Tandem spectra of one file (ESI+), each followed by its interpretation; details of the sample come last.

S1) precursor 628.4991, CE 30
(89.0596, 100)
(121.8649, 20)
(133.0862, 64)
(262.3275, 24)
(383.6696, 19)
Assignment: C32H70NO10+; most likely C32H66O10 as [M+NH4]+. No structure assigned. It comes off at 21.1 min.
Candidates for C32H66O10 [M+NH4]+, with the chance of each: CCCCCCCCCCCCCCOCCOCCOCCOCCOCCOCCOCCOCCOCCO 26% | CCCCCCCCOCCOCCOCCOCCOCCOCCOCCOCCOCCOCCCCCC 6% | CCCCCCCOCCOCCOCCOCCOCCOCCOCCOCCOCCOCCCCCCC 6% | not listed 62%
Peak assignments: 89.0596 C4H9O2+ | 133.0862 C6H13O3+

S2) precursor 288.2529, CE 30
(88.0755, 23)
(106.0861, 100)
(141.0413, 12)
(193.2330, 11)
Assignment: Tentatively Lauryl diethanolamide, CCCCCCCCCCCC(=O)N(CCO)CCO or a related isomer (C16H33NO3, [M+H]+). It comes off at 21.1 min.
Candidates for C16H33NO3 [M+H]+, with the chance of each: Lauryl diethanolamide, CCCCCCCCCCCC(=O)N(CCO)CCO 32% | not listed 68%
Peak assignments: 88.0755 C4H10NO+ | 106.0861 C4H12NO2+

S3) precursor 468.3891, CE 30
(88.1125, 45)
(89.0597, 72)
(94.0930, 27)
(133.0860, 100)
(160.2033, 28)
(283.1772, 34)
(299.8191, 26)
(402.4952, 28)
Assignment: Tentative composition C24H54NO7+. This scan alone may not settle the call. It comes off at 21.1 min.

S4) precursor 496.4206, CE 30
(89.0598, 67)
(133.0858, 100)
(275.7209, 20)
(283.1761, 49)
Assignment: C26H58NO7+; most likely C26H54O7 as [M+NH4]+. No structure assigned. It comes off at 21.1 min.
Candidates for C26H54O7 [M+NH4]+, with the chance of each: 3,6,9,12,15,18-Hexaoxadotriacontan-1-ol, CCCCCCCCCCCCCCOCCOCCOCCOCCOCCOCCO 26% | not listed 74%

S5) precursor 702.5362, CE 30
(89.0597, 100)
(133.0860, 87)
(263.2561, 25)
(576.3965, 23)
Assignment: C35H76NO12+; most likely C35H72O12 as [M+NH4]+. No structure assigned. It comes off at 21.1 min.
Peak assignments: 89.0597 C4H9O2+ | 133.0860 C6H13O3+

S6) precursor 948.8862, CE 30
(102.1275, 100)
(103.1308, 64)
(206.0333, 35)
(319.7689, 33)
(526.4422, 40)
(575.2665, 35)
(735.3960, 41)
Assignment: Tentative composition C60H116NO6+. The selected precursor is its M+2 isotope peak. It comes off at 21.1 min.

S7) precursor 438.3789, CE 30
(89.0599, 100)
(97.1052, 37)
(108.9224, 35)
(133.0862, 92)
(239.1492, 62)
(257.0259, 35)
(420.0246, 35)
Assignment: C23H52NO6+; most likely C23H48O6 as [M+NH4]+. No structure assigned. It comes off at 21.1 min.
Candidates for C23H48O6 [M+NH4]+, with the chance of each: 2-[2-[2-[2-(2-tridecoxyethoxy)ethoxy]ethoxy]ethoxy]ethanol, CCCCCCCCCCCCCOCCOCCOCCOCCOCCO 15% | CCCCCCCCCCCC(C)OCCOCCOCCOCCOCCO (in silico) 5% | not listed 80%
Peak assignments: 239.1492 C10H23O6+

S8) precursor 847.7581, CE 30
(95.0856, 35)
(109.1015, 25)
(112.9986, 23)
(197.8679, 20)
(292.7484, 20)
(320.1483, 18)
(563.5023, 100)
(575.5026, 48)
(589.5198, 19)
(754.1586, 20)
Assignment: Tentative composition C53H100NO6+. The selected precursor is its M+1 isotope peak. It comes off at 21.1 min.

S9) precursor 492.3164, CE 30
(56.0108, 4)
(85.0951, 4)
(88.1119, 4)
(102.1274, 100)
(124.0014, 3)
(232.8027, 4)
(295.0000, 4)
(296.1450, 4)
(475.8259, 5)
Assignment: Low-mass fragments fit 102.1274 C6H16N+. Formula candidates: C24H46NO9+, score 0.25. It comes off at 21.1 min.

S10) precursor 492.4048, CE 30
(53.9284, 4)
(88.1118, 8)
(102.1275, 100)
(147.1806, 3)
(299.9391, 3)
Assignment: Tentative composition C30H54NO4+. This scan alone may not settle the call. It comes off at 21.1 min.
Peak assignments: 88.1118 C5H14N+ | 102.1275 C6H16N+

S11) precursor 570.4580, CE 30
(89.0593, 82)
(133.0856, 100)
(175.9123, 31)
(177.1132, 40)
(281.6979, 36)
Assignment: C29H64NO9+; most likely C29H60O9 as [M+NH4]+. No structure assigned. This scan alone may not settle the call. It comes off at 21.1 min.
Candidates for C29H60O9 [M+NH4]+, with the chance of each: CCCCCCCCCCCCCOCCOCCOCCOCCOCCOCCOCCOCCO 29% | CC(C)CCCCCCCCCCOCCOCCOCCOCCOCCOCCOCCOCCO 4% | CCCCCCCCCCCCOCC(C)OCCOCCOCCOCCOCCOCCOCCO 3% | not listed 64%
Peak assignments: 89.0593 C4H9O2+ | 133.0856 C6H13O3+

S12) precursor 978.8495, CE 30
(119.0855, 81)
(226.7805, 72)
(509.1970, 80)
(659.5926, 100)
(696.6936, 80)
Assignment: Tentative composition C63H112NO6+. This scan alone may not settle the call. It comes off at 21.1 min.

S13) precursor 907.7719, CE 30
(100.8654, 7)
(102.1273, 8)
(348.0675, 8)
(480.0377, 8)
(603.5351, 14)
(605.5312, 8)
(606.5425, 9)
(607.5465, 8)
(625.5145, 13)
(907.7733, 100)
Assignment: Tentative composition C57H104NaO6+. It comes off at 21.1 min.

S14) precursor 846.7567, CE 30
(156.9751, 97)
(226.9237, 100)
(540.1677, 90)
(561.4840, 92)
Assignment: Tentative composition C53H100NO6+. This scan alone may not settle the call. Some main peaks are unassigned, so the spectrum may be mixed. It comes off at 21.2 min.

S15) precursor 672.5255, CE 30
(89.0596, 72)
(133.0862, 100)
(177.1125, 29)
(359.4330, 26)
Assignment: C34H74NO11+; most likely C34H70O11 as [M+NH4]+. No structure assigned. Likely class: Organooxygen compounds. It comes off at 21.2 min.
Candidates for C34H70O11 [M+NH4]+, with the chance of each: CCCCCCCCCCCCCCOCCOCCOCCOCCOCCOCCOCCOCCOCCOCCO 26% | CCCCCCCOCCOCCOCCOCCOCCOCCOCCOCCOCCOCCOCCCCCCC 4% | CCCCCCCCOCCOCCOCCOCCOCCOCCOCCOCCOCCOCCOCCCCCC 4% | not listed 66%
Peak assignments: 89.0596 C4H9O2+ | 133.0862 C6H13O3+ | 177.1125 C8H17O4+

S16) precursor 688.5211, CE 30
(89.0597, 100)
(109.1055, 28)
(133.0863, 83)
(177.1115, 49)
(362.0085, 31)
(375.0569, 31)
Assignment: Tentatively CCCCCCCCCCCCOCCOCCOCCOCCOCCOCCOCCOCCOCCOCCOCCO or a related isomer (C34H70O12, [M+NH4]+). It comes off at 21.2 min.
Candidates for C34H70O12 [M+NH4]+, with the chance of each: CCCCCCCCCCCCOCCOCCOCCOCCOCCOCCOCCOCCOCCOCCOCCO 66% | not listed 34%
Peak assignments: 89.0597 C4H9O2+ | 133.0863 C6H13O3+ | 177.1115 C8H17O4+

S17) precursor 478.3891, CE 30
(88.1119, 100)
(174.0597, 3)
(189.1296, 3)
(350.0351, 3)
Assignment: Tentative composition C29H52NO4+. Likely class: Steroids and steroid derivatives. It comes off at 21.2 min.
Peak assignments: 88.1119 C5H14N+

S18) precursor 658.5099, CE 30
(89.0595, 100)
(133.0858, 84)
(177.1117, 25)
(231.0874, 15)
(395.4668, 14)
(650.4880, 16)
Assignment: C33H72NO11+; most likely C33H68O11 as [M+NH4]+. No structure assigned. Likely class: Organooxygen compounds. It comes off at 21.2 min.
Candidates for C33H68O11 [M+NH4]+, with the chance of each: C13-Alcohol-10-ethoxylate, CCCCCCCCCCCCCOCCOCCOCCOCCOCCOCCOCCOCCOCCOCCO 23% | CCCCCCCCCCCC(C)OCCOCCOCCOCCOCCOCCOCCOCCOCCOCCO 20% | CC(C)CCCCCCCCCCOCCOCCOCCOCCOCCOCCOCCOCCOCCOCCO 5% | not listed 52%
Peak assignments: 89.0595 C4H9O2+ | 133.0858 C6H13O3+ | 177.1117 C8H17O4+

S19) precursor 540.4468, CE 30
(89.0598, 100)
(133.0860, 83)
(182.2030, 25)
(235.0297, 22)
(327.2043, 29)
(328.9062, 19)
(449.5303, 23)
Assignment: Tentatively CCCCCCCCCCCCCCOCCOCCOCCOCCOCCOCCOCCO or a related isomer (C28H58O8, [M+NH4]+). Likely class: Organooxygen compounds. It comes off at 21.2 min.
Candidates for C28H58O8 [M+NH4]+, with the chance of each: CCCCCCCCCCCCCCOCCOCCOCCOCCOCCOCCOCCO 57% | not listed 43%

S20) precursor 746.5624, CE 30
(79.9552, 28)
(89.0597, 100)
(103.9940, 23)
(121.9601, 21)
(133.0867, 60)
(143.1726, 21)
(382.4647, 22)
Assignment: Tentative composition C37H80NO13+. It comes off at 21.2 min.

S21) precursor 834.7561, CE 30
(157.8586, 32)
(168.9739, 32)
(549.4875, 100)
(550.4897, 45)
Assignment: Tentative composition C52H100NO6+. This scan alone may not settle the call. Some main peaks are unassigned, so the spectrum may be mixed. It comes off at 21.2 min.

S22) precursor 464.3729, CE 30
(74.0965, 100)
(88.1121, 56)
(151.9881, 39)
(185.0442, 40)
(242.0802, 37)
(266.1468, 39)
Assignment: Tentative composition C28H50NO4+. It comes off at 21.2 min.

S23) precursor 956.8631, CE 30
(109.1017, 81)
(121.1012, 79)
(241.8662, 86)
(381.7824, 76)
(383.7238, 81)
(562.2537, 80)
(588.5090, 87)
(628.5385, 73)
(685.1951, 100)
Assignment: Tentative composition C61H114NO6+. Some main peaks are unassigned, so the spectrum may be mixed. It comes off at 21.2 min.

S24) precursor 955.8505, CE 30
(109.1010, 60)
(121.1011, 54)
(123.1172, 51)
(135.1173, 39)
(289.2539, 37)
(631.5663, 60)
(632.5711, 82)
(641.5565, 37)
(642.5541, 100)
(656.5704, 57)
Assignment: Tentative composition C61H112NO6+. Likely class: Glycerolipids. The selected precursor is its M+1 isotope peak. It comes off at 21.2 min.

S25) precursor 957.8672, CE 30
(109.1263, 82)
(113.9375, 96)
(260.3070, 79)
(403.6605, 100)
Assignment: Tentative composition C61H114NO6+. The selected precursor is its M+1 isotope peak. It comes off at 21.2 min.

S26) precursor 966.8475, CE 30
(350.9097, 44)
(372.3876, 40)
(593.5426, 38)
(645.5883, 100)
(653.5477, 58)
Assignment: Tentative composition C62H112NO6+. Likely class: Glycerolipids. It comes off at 21.2 min.
Peak assignments: 653.5477 C43H73O4+

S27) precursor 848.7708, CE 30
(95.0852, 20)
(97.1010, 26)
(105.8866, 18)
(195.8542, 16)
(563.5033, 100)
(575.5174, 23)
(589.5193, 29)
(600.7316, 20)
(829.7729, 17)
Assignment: C53H102NO6+; most likely C53H98O6 as [M+NH4]+. No structure assigned. Likely class: Glycerolipids. This scan alone may not settle the call. It comes off at 21.2 min.
Peak assignments: 95.0852 C7H11+ | 97.1010 C7H13+ | 563.5033 C36H67O4+ | 589.5193 C38H69O4+

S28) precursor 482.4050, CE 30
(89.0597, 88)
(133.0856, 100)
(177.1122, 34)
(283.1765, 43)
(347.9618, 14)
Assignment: Tentatively CCCCCCCCCCCCCOCCOCCOCCOCCOCCOCCO or a related isomer (C25H52O7, [M+NH4]+). It comes off at 21.2 min.
Candidates for C25H52O7 [M+NH4]+, with the chance of each: CCCCCCCCCCCCCOCCOCCOCCOCCOCCOCCO 32% | not listed 68%

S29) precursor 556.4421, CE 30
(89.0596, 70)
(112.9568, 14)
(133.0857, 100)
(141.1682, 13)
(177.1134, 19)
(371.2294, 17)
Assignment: Likely Octaethylene glycol monododecyl ether, CCCCCCCCCCCCOCCOCCOCCOCCOCCOCCOCCOCCO or a close isomer (C28H58O9, [M+NH4]+). It comes off at 21.2 min.
Candidates for C28H58O9 [M+NH4]+, with the chance of each: Octaethylene glycol monododecyl ether, CCCCCCCCCCCCOCCOCCOCCOCCOCCOCCOCCOCCO 74% | not listed 26%
Peak assignments: 89.0596 C4H9O2+ | 133.0857 C6H13O3+

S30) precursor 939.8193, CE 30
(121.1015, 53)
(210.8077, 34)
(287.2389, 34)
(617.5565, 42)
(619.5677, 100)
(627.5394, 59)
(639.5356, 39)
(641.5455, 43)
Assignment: Tentative composition C60H108NO6+. The selected precursor is its M+1 isotope peak. It comes off at 21.2 min.

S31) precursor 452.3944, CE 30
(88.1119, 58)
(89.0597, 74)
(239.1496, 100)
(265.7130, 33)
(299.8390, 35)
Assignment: Tentative composition C24H54NO6+. It comes off at 21.2 min.

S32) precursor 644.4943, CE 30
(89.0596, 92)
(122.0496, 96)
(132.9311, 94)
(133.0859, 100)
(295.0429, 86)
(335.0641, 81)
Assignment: C32H70NO11+; most likely C32H66O11 as [M+NH4]+. No structure assigned. It comes off at 21.2 min.

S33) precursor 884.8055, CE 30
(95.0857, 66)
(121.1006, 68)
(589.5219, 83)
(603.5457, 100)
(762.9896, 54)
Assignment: Tentative composition C57H106NO5+. This scan alone may not settle the call. It comes off at 21.2 min.

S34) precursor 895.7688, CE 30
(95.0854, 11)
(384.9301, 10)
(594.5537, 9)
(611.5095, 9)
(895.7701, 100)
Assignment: Tentative composition C56H104NaO6+. This scan alone may not settle the call. It comes off at 21.2 min.

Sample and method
Species: Caenorhabditis elegans
Acquired on: Thermo Orbitrap ID-X Tribrid
Study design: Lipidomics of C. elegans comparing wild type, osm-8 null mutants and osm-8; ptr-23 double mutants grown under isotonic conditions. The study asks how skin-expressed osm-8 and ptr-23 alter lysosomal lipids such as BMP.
Medium: NGM plates with OP50, 51 mM NaCl
Genotype: wild type
Method: positive mode lipidomics, C18
Material: whole worms (day 1 adults)
Time: day 1 adult
Title: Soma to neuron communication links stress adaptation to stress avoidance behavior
